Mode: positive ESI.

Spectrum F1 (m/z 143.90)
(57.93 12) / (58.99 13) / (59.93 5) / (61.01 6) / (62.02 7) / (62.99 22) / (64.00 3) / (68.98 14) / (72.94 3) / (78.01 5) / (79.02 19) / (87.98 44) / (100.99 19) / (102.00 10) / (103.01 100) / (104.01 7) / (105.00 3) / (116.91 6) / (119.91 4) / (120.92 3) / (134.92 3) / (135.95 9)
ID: Likely inorganic or metal-containing ion. This scan alone may not settle the call. Elutes at 1.9 min.

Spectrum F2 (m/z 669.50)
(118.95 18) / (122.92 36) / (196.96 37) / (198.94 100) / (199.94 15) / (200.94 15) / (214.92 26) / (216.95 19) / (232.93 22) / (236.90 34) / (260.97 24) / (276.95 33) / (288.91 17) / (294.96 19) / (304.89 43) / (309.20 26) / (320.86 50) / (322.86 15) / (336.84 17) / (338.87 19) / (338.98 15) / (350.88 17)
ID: Likely inorganic or metal-containing ion. Elutes at 1.9 min.

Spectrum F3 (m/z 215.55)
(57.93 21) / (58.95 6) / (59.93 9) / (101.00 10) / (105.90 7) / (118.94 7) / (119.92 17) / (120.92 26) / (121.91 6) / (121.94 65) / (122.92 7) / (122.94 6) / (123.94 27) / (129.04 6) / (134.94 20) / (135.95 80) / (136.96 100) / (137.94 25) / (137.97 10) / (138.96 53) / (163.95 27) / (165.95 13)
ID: Likely inorganic or metal-containing ion. Elutes at 1.9 min.

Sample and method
Species: Brachypodium distachyon
Acquired on: TripleTOF 6600
Preparation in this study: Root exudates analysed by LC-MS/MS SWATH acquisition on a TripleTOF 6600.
Material: root exudate
Method: LC-MS/MS SWATH, TripleTOF 6600
Dataset: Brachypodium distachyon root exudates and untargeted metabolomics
